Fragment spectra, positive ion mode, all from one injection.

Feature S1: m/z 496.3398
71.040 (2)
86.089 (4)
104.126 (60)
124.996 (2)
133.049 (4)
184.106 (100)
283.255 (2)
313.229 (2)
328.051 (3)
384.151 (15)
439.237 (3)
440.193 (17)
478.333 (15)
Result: Ion formula probably C24H51NO7P+. Some main peaks are unassigned, so the spectrum may be mixed. Eluted at 2738 s.

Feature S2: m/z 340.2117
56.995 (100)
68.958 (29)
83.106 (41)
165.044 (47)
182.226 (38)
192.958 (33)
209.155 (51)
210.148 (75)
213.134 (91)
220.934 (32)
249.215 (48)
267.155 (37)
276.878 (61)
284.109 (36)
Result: Not annotated. Eluted at 2738 s.

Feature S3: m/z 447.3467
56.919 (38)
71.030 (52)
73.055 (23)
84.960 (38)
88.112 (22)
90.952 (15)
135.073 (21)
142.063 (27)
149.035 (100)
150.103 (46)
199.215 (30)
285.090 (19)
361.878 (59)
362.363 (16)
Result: No confident match or formula. Eluted at 2738 s.

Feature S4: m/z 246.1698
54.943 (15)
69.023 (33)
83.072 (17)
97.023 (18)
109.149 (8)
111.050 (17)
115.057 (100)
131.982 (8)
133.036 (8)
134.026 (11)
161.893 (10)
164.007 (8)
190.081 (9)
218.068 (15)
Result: Ion formula probably C12H24NO4+. This scan alone may not settle the call. Some main peaks are unassigned, so the spectrum may be mixed. Eluted at 2738 s.

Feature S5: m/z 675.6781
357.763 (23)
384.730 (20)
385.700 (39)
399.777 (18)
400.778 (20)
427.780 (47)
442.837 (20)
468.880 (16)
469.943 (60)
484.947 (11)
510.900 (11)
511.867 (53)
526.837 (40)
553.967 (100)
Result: Reads as inorganic or metal-containing ion. Eluted at 2739 s.

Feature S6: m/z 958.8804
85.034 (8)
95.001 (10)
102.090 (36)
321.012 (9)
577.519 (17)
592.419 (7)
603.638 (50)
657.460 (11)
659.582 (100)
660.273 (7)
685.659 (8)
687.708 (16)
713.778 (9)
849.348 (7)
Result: Ion formula probably C61H116NO6+. Eluted at 2739 s.

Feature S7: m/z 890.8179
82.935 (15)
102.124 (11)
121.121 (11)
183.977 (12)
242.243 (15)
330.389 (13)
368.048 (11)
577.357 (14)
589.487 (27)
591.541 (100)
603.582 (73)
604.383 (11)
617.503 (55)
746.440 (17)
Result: Ion formula probably C56H108NO6+. Eluted at 2739 s.

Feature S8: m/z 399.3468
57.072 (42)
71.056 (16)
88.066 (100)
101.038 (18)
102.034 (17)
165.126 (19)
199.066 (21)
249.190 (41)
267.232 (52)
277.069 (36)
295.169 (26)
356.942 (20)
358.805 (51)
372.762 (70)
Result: Ion formula probably C24H47O4+. Some main peaks are unassigned, so the spectrum may be mixed. Eluted at 2739 s.

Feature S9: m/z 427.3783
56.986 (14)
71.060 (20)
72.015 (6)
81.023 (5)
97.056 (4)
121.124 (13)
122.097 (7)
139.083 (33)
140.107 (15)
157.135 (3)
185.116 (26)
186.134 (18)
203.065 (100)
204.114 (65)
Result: The ion is C26H51O4+. This scan alone may not settle the call. Some main peaks are unassigned, so the spectrum may be mixed. Eluted at 2739 s.

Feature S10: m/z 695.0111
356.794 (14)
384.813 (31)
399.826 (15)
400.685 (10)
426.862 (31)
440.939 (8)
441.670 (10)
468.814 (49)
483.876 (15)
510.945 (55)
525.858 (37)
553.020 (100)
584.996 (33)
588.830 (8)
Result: Reads as inorganic or metal-containing ion. Eluted at 2739 s.

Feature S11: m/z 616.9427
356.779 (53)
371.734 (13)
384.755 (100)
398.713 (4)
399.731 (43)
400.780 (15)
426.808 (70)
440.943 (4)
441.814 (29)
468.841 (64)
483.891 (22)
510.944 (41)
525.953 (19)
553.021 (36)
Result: Reads as inorganic or metal-containing ion. Eluted at 2739 s.

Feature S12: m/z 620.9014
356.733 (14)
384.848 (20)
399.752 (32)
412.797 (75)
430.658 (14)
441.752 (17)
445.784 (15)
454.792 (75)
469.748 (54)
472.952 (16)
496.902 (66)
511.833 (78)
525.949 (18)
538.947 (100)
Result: Reads as inorganic or metal-containing ion. Eluted at 2739 s.

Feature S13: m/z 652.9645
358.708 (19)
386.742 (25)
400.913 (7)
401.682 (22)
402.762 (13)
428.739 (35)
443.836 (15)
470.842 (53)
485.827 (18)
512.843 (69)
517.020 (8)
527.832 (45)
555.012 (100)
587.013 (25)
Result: Reads as inorganic or metal-containing ion. Eluted at 2739 s.

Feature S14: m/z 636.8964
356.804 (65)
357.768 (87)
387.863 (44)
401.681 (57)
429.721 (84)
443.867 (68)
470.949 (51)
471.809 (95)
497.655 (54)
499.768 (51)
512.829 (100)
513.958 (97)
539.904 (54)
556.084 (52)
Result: Reads as inorganic or metal-containing ion. Eluted at 2739 s.

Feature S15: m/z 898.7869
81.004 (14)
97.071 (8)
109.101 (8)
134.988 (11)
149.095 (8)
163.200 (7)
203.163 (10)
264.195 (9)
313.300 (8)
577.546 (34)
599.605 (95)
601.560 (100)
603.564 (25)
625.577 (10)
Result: Ion formula probably C57H104NO6+. Eluted at 2739 s.

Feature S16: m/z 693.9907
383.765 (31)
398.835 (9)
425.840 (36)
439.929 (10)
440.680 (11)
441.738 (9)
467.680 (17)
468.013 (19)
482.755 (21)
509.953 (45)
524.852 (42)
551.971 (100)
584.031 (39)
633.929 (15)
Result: Reads as inorganic or metal-containing ion. Eluted at 2739 s.

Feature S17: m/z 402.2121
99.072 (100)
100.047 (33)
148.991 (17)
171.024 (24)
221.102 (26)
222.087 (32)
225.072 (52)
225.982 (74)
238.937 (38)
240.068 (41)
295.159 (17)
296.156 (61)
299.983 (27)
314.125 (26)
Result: Reads as siloxane background ion. This scan alone may not settle the call. Eluted at 2740 s.

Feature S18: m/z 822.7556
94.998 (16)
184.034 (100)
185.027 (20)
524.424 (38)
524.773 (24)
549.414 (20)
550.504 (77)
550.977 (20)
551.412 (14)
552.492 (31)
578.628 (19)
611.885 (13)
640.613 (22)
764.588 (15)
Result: Ion formula probably C51H100NO6+. Some main peaks are unassigned, so the spectrum may be mixed. Eluted at 2740 s.

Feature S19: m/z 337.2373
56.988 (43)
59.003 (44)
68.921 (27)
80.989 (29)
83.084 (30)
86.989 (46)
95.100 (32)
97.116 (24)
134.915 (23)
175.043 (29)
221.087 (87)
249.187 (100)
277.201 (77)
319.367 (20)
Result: Ion formula probably C20H33O4+. Some main peaks are unassigned, so the spectrum may be mixed. Eluted at 2740 s.

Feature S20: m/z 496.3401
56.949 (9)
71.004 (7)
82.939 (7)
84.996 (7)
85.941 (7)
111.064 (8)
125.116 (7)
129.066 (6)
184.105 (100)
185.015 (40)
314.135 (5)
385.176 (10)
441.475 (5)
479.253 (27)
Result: Ion formula probably C24H51NO7P+. Some main peaks are unassigned, so the spectrum may be mixed. Eluted at 2740 s.

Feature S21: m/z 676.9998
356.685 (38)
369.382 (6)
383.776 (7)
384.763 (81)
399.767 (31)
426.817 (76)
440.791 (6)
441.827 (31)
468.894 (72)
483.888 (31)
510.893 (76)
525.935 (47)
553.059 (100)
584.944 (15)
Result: Reads as inorganic or metal-containing ion. Eluted at 2740 s.

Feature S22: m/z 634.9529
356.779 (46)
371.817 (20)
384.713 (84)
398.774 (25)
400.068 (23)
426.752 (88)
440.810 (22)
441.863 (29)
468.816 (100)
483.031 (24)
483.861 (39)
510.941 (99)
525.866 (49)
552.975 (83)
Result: Reads as inorganic or metal-containing ion. Eluted at 2740 s.

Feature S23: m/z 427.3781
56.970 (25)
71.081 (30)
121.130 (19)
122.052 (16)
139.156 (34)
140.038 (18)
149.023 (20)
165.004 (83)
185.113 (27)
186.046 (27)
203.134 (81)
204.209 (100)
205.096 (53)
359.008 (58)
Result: The ion is C26H51O4+. This scan alone may not settle the call. Some main peaks are unassigned, so the spectrum may be mixed. Eluted at 2740 s.

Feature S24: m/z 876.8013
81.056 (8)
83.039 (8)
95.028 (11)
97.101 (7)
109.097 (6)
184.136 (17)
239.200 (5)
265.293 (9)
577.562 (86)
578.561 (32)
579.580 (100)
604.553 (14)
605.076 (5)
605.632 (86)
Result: Ion formula probably C55H106NO6+. Eluted at 2740 s.

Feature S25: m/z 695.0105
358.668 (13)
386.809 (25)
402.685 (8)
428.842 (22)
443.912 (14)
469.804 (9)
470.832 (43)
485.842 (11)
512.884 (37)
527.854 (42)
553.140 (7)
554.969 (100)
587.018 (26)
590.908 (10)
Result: Reads as inorganic or metal-containing ion. Eluted at 2740 s.

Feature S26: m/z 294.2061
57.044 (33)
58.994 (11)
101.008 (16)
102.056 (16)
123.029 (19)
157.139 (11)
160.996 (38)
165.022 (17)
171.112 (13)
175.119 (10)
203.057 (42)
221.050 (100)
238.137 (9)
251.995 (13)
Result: Ion formula probably C17H28NO3+. Some main peaks are unassigned, so the spectrum may be mixed. Eluted at 2741 s.

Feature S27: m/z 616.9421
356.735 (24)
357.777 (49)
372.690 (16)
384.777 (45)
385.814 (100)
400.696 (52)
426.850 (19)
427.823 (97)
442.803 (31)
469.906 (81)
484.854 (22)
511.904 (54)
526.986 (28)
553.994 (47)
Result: Reads as inorganic or metal-containing ion. Eluted at 2741 s.

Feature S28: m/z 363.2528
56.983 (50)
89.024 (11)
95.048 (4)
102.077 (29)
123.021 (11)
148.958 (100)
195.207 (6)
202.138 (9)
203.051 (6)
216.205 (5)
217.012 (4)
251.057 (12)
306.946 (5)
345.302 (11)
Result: Ion formula probably C22H35O4+. Some main peaks are unassigned, so the spectrum may be mixed. Eluted at 2741 s.

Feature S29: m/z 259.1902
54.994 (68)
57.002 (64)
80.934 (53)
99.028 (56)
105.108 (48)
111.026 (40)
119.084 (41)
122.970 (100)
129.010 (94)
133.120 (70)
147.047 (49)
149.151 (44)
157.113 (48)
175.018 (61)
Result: Unknown. Eluted at 2741 s.

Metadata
Sample origin: Homo sapiens
Instrument: Orbitrap Eclipse
Study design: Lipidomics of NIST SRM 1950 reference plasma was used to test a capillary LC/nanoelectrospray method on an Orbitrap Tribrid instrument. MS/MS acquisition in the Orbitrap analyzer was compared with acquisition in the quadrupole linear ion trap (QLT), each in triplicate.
Sample: material: plasma (NIST SRM 1950 reference material); method: MS/MS in quadrupole linear ion trap
Data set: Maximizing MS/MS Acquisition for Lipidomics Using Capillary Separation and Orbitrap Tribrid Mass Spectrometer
